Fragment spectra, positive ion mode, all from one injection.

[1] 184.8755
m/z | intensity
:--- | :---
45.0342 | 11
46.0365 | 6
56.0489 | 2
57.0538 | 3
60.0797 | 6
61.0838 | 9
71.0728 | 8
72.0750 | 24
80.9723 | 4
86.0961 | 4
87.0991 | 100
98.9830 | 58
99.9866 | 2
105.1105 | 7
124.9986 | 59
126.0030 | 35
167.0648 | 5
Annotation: Formula: undetermined. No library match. Retention 8.3 min.

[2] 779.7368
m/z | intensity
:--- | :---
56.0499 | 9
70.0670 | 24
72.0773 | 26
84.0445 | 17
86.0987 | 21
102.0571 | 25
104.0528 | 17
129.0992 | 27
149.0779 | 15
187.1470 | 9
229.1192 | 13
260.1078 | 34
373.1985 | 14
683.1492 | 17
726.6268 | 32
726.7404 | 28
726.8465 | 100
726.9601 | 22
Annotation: By mass alone: 84.0445 C4H6NO+, 56.0499 C3H6N+. Possible markers: 84.0445 (glutamate or glutamine fragment). Formula: undetermined. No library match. Retention 8.7 min.

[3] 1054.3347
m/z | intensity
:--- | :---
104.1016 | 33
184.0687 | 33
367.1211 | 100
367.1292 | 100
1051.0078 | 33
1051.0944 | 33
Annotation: Tentative composition C38H65NNaO31+. Another ion of the same compound would help confirm this. Retention 8.3 min.

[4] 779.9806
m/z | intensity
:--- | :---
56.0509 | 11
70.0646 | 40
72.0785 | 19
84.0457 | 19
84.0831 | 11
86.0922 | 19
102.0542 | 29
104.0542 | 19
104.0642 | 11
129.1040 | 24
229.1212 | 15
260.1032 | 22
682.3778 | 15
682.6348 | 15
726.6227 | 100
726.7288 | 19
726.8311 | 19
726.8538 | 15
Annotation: By mass alone: 102.0542 C4H8NO2+, 84.0457 C4H6NO+, 70.0646 C4H8N+. Possible markers: 84.0457 (glutamate or glutamine fragment), 70.0646 (proline immonium). Formula: undetermined. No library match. The spectrum may be mixed. Retention 8.7 min.

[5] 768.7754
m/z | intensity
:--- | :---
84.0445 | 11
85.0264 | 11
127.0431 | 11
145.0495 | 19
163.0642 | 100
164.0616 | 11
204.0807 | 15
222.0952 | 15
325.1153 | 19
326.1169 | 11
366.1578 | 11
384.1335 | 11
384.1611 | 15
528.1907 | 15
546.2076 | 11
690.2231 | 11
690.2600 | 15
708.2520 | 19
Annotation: By mass alone: 84.0445 C4H6NO+. Formula: undetermined. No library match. The spectrum may be mixed. Retention 8.6 min.

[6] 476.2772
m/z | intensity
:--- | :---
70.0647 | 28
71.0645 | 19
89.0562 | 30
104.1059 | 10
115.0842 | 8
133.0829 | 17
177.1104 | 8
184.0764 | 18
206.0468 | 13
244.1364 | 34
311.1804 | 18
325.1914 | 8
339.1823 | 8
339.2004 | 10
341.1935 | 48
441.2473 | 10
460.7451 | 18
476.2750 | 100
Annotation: Tentative composition C21H44NNaO7P+. The call may need more than this one scan. Retention 8.5 min.

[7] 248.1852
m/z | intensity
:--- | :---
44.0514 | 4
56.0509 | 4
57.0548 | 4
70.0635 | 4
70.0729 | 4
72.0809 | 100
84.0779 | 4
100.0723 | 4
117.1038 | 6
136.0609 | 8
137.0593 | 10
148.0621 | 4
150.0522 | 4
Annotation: By mass alone: 72.0809 C4H10N+. Candidate ion formulas, none certain: C12H26NO4+ (score 0.11, explains 31%). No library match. The spectrum may be mixed. Retention 8.0 min.

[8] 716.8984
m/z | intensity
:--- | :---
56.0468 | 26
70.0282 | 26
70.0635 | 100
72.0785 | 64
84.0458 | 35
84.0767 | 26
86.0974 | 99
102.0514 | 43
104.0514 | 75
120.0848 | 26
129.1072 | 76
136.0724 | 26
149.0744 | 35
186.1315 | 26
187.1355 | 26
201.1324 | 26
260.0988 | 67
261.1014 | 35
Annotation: By mass alone: 86.0974 C5H12N+, 84.0458 C4H6NO+, 70.0282 C3H4NO+. Possible markers: 86.0974 (leucine or isoleucine immonium), 84.0458 (glutamate or glutamine fragment). Formula: undetermined. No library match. The spectrum may be mixed. Retention 8.7 min.

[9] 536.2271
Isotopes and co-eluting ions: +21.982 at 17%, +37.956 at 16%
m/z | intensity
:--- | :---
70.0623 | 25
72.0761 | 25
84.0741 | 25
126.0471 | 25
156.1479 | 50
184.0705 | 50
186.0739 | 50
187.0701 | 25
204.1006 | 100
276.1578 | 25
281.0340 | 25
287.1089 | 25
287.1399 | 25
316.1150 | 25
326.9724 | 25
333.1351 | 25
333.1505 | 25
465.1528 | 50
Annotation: Losses from the precursor: C8H13NO5 to 333.1505. By mass alone: 156.1479 C8H18N3+. Formula: undetermined. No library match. Retention 7.8 min.

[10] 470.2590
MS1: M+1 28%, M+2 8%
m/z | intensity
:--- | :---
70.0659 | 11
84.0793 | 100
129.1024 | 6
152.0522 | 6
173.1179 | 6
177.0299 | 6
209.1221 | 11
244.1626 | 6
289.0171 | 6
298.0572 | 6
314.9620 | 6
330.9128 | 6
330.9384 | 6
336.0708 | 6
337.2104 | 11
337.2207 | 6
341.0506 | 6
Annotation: By mass alone: 84.0793 C5H10N+, 70.0659 C4H8N+. Possible markers: 84.0793 (lysine or pipecolate immonium). Formula: undetermined. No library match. Retention 8.0 min.

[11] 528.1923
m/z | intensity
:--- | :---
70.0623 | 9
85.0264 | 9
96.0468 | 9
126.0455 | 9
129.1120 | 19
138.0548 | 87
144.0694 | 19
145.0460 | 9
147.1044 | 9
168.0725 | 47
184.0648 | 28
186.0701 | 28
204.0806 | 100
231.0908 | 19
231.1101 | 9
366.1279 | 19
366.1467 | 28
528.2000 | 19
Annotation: Ion C20H34NO15+, likely [M+H]+ of C20H33NO15; structure open. Retention 8.6 min.
Structure candidates for C20H35NO16 [M+H-H2O]+, most likely first: alpha-Man-(1->3)-Man-(1->4)-GlcNAc, CC(=O)NC1C(O)OC(CO)C(OC2OC(CO)C(O)C(OC3OC(CO)C(O)C(O)C3O)C2O)C1O 0.10; beta-Galp-(1->4)-Glcp-(1->3)-GalpNAc, CC(=O)NC1C(O)OC(CO)C(O)C1OC1OC(CO)C(OC2OC(CO)C(O)C(O)C2O)C(O)C1O 0.06; beta-Gal-(1->4)-GlcNAc-(1->6)-Gal, CC(=O)NC1C(OCC2OC(O)C(O)C(O)C2O)OC(CO)C(OC2OC(CO)C(O)C(O)C2O)C1O 0.03; other 0.81
Fragment ions: m/z 204.0806 C15H10N+; m/z 138.0548 C7H8NO2+

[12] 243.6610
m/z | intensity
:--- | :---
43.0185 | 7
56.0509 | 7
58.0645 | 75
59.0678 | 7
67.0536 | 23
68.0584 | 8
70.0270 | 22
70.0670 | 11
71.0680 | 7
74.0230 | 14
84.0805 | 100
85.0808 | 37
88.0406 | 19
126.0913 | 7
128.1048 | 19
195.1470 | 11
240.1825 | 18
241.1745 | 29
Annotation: By mass alone: 43.0185 C2H3O+. Formula: undetermined. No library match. Retention 8.1 min.

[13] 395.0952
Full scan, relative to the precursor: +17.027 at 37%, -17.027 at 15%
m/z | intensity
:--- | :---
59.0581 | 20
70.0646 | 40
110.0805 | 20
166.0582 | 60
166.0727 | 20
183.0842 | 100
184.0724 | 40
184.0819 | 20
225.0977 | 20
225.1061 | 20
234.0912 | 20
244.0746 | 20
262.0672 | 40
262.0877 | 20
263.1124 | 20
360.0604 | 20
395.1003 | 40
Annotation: Losses from the precursor: H2O + NH3 to 360.0604. By mass alone: 70.0646 C4H8N+. Possible markers: 70.0646 (proline immonium). Formula: undetermined. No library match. Retention 8.0 min.

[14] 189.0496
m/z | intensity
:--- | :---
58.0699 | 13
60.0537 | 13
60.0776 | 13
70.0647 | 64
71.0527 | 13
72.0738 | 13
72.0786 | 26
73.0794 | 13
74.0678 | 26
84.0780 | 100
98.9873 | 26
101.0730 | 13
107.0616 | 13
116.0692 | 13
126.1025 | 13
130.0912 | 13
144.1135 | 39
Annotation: Formula: undetermined. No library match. The spectrum may be mixed. Retention 7.9 min.

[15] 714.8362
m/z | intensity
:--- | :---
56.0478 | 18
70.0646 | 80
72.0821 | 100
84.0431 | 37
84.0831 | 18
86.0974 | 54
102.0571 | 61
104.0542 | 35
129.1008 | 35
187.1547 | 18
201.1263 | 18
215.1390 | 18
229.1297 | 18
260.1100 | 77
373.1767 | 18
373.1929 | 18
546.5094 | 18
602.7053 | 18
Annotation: By mass alone: 86.0974 C5H12N+, 72.0821 C4H10N+, 70.0646 C4H8N+. Possible markers: 86.0974 (leucine or isoleucine immonium), 70.0646 (proline immonium). Formula: undetermined. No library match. The spectrum may be mixed. Retention 8.7 min.

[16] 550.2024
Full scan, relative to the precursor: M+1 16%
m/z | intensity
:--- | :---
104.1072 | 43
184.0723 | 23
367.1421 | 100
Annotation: By mass alone: 104.1072 C5H14NO+. Possible markers: 104.1072 (choline). Candidate ion formulas, none certain: C25H32N3O11+ (score 0.11, explains 100%). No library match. Retention 8.3 min.

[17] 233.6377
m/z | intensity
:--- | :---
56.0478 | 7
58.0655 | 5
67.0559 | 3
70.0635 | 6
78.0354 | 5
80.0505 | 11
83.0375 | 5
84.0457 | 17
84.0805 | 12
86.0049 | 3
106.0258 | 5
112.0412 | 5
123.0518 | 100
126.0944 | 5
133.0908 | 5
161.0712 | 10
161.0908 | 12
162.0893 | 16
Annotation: Formula: undetermined. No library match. The spectrum may be mixed. Retention 8.2 min.

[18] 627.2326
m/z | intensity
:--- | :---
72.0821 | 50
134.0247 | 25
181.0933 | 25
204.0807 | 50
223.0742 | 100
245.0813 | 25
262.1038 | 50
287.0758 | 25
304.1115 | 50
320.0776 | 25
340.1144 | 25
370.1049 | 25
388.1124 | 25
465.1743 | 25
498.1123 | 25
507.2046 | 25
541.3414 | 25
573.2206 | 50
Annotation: By mass alone: 72.0821 C4H10N+. Formula: undetermined. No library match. The spectrum may be mixed. Retention 8.0 min.

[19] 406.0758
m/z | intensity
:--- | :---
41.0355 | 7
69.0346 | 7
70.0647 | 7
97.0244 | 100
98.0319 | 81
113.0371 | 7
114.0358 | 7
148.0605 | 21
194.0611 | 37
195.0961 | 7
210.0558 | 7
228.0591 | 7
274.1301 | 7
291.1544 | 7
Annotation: By mass alone: 70.0647 C4H8N+, 69.0346 C4H5O+. Formula: undetermined. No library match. Retention 8.0 min.

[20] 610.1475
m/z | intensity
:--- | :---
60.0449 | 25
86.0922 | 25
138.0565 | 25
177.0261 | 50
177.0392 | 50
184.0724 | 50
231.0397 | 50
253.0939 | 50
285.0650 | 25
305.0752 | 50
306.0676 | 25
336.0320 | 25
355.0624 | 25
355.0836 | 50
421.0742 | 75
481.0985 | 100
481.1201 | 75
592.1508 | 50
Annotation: By mass alone: 60.0449 C2H6NO+. Formula: undetermined. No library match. The spectrum may be mixed. Retention 8.1 min.

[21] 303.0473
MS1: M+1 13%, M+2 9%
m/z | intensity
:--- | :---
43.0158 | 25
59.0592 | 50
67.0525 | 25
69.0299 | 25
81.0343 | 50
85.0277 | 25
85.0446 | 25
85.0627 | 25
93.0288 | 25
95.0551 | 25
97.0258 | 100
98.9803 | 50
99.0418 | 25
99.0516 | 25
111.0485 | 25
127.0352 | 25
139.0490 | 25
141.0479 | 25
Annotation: Tentative composition C8H16O10P+. This scan alone may not settle the call. Some main peaks are unassigned, so the spectrum may be mixed. Retention 7.9 min.

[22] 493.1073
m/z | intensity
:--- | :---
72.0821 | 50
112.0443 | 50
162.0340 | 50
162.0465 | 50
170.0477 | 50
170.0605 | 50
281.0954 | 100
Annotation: Tentative composition C15H22N6O11P+. The spectrum may be mixed. Retention 8.0 min.
Fragment ions: m/z 170.0605 C11H8NO+; m/z 72.0821 C4H10N+

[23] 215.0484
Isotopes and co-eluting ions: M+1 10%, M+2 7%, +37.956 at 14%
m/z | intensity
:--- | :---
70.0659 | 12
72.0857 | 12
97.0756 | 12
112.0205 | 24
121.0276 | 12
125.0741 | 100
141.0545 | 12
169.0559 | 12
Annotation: Tentative composition C8H11N2O3S+. The call may need more than this one scan. Some main peaks are unassigned, so the spectrum may be mixed. Retention 7.8 min.

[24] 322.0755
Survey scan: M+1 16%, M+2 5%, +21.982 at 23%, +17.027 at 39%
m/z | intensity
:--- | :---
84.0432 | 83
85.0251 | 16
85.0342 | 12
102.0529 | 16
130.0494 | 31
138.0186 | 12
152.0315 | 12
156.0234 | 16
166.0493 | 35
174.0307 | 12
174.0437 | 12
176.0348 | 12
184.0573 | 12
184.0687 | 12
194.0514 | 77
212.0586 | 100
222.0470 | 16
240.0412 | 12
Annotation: The ion is C11H16NO10+. This scan alone may not settle the call. Retention 8.1 min.

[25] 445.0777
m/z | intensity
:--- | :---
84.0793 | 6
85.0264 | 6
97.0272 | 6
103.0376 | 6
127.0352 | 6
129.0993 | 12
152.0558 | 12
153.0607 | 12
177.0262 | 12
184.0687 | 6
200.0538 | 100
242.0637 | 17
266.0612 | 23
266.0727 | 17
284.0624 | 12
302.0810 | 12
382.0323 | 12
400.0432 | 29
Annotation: By mass alone: 103.0376 C4H7O3+, 84.0793 C5H10N+. Candidate ion formulas, none certain: C12H22N4O10PS+ (score 0.13, explains 95%). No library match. Retention 8.1 min.

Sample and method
Organism: Homo sapiens
Instrument: ABI Sciex 6600 TripleTOF
This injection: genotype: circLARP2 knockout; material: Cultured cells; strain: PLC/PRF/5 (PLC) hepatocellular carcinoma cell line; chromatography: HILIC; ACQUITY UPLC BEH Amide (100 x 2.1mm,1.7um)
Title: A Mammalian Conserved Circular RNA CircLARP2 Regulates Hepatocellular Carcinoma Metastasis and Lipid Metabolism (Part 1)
